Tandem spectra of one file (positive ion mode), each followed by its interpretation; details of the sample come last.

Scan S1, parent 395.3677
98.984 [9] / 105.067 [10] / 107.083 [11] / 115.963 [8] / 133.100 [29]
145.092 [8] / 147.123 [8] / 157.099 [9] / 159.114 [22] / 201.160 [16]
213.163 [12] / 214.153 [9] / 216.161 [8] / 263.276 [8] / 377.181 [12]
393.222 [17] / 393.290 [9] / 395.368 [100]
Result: Ion formula C29H47+; adduct and structure open. A better scan would help confirm this. Observed at 546 s.

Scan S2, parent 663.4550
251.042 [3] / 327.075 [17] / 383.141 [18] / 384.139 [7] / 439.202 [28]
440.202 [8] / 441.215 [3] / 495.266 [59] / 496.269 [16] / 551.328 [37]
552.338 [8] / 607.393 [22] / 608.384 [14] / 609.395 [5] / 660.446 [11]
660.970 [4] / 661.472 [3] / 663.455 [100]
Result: Likely Tris(2,4-di-tert-butylphenyl)phosphate, CC(C)(C)c1ccc(OP(=O)(Oc2ccc(C(C)(C)C)cc2C(C)(C)C)Oc2ccc(C(C)(C)C)cc2C(C)(C)C)c(C(C)(C)C)c1 (C42H63O4P, [M+H]+). Likely class: Organic phosphoric acids and derivatives. Observed at 603 s.
Candidates for C42H63O4P [M+H]+, with the chance of each: 80% Tris(2,4-di-tert-butylphenyl)phosphate, CC(C)(C)c1ccc(OP(=O)(Oc2ccc(C(C)(C)C)cc2C(C)(C)C)Oc2ccc(C(C)(C)C)cc2C(C)(C)C)c(C(C)(C)C)c1; 20% none of these
Peak formulas, by exact mass: 663.455 C42H64O4P+ (precursor); 551.328 C34H48O4P+; 495.266 C30H40O4P+; 439.202 C26H32O4P+; 383.141 C22H24O4P+

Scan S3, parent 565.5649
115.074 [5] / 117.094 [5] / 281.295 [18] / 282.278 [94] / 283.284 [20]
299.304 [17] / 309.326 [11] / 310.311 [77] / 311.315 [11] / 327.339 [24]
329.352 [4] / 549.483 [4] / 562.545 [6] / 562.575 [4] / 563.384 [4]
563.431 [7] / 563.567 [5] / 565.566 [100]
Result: Likely N-[2-(hexadecanoylamino)ethyl]octadecanamide, CCCCCCCCCCCCCCCCCC(=O)NCCNC(=O)CCCCCCCCCCCCCCC or a close isomer (C36H72N2O2, [M+H]+). Observed at 531 s.
Candidates for C36H72N2O2 [M+H]+, with the chance of each: 71% N-[2-(hexadecanoylamino)ethyl]octadecanamide, CCCCCCCCCCCCCCCCCC(=O)NCCNC(=O)CCCCCCCCCCCCCCC; 29% none of these
Peak formulas, by exact mass: 565.566 C36H73N2O2+ (precursor); 329.352 C20H45N2O+; 310.311 C20H40NO+; 309.326 C20H41N2+; 299.304 C18H39N2O+; 282.278 C18H36NO+; 281.295 C18H37N2+; 115.074 C6H11O2+

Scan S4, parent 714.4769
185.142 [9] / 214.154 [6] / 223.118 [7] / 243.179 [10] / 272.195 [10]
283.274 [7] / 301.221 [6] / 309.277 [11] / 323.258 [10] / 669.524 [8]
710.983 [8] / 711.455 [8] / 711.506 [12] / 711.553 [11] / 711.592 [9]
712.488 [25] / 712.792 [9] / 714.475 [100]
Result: Not annotated. Observed at 543 s.

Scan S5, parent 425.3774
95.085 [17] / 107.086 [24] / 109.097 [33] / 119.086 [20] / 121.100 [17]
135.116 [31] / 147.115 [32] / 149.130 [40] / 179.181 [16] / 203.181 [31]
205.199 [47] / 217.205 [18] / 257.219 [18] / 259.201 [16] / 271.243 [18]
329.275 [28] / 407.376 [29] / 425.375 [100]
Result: Ion formula C30H49O+; adduct and structure open. Some main peaks are unassigned, so the spectrum may be mixed. Observed at 545 s.

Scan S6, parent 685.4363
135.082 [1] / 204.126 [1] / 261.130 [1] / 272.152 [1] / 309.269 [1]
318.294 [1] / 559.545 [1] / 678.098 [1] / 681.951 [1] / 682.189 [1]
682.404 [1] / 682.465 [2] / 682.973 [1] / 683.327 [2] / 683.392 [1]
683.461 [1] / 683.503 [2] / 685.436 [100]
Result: Ion formula C42H63NaO4P+; adduct and structure open. This ion alone may not settle the call. Observed at 601 s.

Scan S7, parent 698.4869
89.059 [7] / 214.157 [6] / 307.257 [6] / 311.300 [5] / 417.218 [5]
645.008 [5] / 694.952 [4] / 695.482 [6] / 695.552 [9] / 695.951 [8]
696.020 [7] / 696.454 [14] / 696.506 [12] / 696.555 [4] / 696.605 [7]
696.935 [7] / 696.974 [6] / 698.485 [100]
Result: Low-mass fragments fit 89.059 C4H9O2+. Often a marker: 89.059 (polyethylene glycol unit); isomers are possible. Observed at 534 s.

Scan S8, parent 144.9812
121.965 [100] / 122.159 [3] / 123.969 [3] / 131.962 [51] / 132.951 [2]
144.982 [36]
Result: Likely inorganic or metal-containing ion. Observed at 581 s.

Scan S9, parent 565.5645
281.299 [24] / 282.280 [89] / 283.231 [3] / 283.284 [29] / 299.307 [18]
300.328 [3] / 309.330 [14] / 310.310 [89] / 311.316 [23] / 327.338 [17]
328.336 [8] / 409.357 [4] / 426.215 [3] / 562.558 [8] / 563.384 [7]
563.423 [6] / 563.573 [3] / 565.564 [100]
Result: Likely N-[2-(hexadecanoylamino)ethyl]octadecanamide, CCCCCCCCCCCCCCCCCC(=O)NCCNC(=O)CCCCCCCCCCCCCCC or a close isomer (C36H72N2O2, [M+H]+). Likely class: Fatty Acyls. A better scan would help confirm this. Observed at 533 s.
Candidates for C36H72N2O2 [M+H]+, with the chance of each: 74% N-[2-(hexadecanoylamino)ethyl]octadecanamide, CCCCCCCCCCCCCCCCCC(=O)NCCNC(=O)CCCCCCCCCCCCCCC; 26% none of these
Peak formulas, by exact mass: 565.564 C36H73N2O2+ (precursor); 310.310 C20H40NO+; 282.280 C18H36NO+

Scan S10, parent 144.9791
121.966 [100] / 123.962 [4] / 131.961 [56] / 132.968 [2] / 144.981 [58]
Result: Likely inorganic or metal-containing ion. Observed at 587 s.

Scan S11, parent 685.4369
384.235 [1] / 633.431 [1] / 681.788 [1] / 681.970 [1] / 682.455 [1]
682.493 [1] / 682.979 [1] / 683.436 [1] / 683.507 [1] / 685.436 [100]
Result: Ion formula C42H63NaO4P+; adduct and structure open. This ion alone may not settle the call. Observed at 602 s.

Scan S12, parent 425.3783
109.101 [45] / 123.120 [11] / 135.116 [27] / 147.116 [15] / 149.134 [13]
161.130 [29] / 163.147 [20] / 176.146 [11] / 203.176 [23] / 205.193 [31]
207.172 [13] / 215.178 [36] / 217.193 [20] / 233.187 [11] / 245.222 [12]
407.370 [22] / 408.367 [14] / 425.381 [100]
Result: Low-mass fragments fit 163.147 C12H19+, 135.116 C10H15+, 109.101 C8H13+. Observed at 531 s.

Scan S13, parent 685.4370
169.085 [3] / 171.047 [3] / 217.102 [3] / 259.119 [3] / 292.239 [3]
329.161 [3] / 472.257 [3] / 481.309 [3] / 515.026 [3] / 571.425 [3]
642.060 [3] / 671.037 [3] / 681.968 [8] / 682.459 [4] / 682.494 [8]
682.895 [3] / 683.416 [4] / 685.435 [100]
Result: Ion formula C42H63NaO4P+; adduct and structure open. This ion alone may not settle the call. Observed at 600 s.

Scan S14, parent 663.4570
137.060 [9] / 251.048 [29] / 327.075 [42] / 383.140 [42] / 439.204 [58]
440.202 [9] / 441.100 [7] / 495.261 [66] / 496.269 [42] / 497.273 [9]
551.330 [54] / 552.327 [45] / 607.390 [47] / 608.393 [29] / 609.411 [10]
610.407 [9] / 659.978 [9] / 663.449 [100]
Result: Likely Tris(2,4-di-tert-butylphenyl)phosphate, CC(C)(C)c1ccc(OP(=O)(Oc2ccc(C(C)(C)C)cc2C(C)(C)C)Oc2ccc(C(C)(C)C)cc2C(C)(C)C)c(C(C)(C)C)c1 (C42H63O4P, [M+H]+). Observed at 602 s.

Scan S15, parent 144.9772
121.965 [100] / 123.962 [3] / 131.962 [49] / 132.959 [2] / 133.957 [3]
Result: Likely inorganic or metal-containing ion. Observed at 569 s.

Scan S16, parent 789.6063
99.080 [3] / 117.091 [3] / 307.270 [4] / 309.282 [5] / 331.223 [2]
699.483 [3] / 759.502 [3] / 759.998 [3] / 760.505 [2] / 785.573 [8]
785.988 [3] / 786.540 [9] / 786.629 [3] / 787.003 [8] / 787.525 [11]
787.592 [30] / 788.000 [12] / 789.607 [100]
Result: Low-mass fragments fit 117.091 C6H13O2+, 99.080 C6H11O+. Observed at 536 s.

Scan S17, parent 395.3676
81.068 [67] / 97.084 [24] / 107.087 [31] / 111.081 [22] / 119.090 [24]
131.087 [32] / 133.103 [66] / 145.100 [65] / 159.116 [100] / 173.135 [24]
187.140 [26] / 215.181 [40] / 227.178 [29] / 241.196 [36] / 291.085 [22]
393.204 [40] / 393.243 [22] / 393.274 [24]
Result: Low-mass fragments fit 159.116 C12H15+, 145.100 C11H13+. Observed at 536 s.

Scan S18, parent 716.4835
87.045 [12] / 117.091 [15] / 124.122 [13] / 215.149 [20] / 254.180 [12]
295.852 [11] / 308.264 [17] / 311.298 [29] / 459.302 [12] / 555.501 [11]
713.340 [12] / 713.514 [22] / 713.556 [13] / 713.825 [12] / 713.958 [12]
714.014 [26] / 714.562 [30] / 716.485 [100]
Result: Ion formula probably C38H71NO9P+. A better scan would help confirm this. Observed at 560 s.

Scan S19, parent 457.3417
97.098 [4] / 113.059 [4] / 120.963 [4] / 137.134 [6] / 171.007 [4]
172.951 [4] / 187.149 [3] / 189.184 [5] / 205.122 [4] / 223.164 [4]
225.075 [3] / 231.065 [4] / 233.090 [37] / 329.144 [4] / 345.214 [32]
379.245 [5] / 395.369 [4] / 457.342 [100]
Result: Likely Tris(2-ethylhexyl)phosphate, CCCCC(CC)COP(=O)(OCC(CC)CCCC)OCC(CC)CCCC (C24H51O4P, [M+Na]+). Likely class: Organic phosphoric acids and derivatives. Observed at 525 s.
Candidates for C24H51O4P [M+Na]+, with the chance of each: 71% Tris(2-ethylhexyl)phosphate, CCCCC(CC)COP(=O)(OCC(CC)CCCC)OCC(CC)CCCC; 29% none of these
Peak formulas, by exact mass: 457.342 C24H51NaO4P+ (precursor); 345.214 C16H35NaO4P+; 233.090 C8H19NaO4P+

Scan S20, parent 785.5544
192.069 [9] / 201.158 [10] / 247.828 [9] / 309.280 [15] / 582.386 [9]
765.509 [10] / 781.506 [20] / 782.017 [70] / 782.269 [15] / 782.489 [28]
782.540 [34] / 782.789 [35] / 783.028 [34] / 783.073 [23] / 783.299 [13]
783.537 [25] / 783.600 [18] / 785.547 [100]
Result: Not annotated. Observed at 566 s.

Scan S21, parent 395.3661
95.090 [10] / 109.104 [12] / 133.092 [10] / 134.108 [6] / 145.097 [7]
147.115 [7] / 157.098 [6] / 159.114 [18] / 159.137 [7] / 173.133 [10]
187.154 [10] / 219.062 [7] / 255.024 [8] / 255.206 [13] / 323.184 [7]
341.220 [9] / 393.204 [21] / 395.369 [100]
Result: Low-mass fragments fit 173.133 C13H17+. Observed at 536 s.

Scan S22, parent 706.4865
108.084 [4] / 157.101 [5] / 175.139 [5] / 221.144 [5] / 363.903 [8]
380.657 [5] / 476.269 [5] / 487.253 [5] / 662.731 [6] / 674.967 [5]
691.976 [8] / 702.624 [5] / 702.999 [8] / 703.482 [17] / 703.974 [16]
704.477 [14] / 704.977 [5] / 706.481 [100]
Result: Low-mass fragments fit 157.101 C12H13+. Observed at 599 s.

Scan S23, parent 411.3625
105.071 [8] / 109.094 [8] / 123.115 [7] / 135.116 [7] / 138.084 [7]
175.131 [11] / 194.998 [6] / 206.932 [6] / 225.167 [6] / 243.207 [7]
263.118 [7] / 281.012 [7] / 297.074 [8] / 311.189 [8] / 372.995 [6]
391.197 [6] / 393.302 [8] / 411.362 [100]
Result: Ion formula C29H47O+; adduct and structure open. A better scan would help confirm this. Observed at 541 s.

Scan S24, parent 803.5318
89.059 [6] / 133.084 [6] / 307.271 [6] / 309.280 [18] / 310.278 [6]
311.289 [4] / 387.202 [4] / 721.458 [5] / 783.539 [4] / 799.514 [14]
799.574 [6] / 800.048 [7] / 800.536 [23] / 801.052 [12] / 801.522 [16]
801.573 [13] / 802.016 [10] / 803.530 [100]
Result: Low-mass fragments fit 89.059 C4H9O2+. Often a marker: 89.059 (polyethylene glycol unit); isomers are possible. Observed at 532 s.

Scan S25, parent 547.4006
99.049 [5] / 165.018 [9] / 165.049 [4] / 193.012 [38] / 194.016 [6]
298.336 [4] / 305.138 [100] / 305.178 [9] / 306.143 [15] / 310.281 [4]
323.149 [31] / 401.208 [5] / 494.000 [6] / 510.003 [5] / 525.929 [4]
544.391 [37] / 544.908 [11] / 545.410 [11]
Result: Likely formula C33H54O6 ([M+H]+, ion C33H55O6+). Likely class: Benzene and substituted derivatives. Observed at 578 s.
Candidates for C33H54O6 [M+H]+, with the chance of each: 30% Tris(2-ethylhexyl)trimellitate, CCCCC(CC)COC(=O)c1ccc(C(=O)OCC(CC)CCCC)c(C(=O)OCC(CC)CCCC)c1; 23% trioctyl benzene-1,2,4-tricarboxylate, CCCCCCCCOC(=O)c1ccc(C(=O)OCCCCCCCC)c(C(=O)OCCCCCCCC)c1; 47% none of these
Peak formulas, by exact mass: 323.149 C17H23O6+; 305.138 C17H21O5+; 193.012 C9H5O5+; 165.018 C8H5O4+
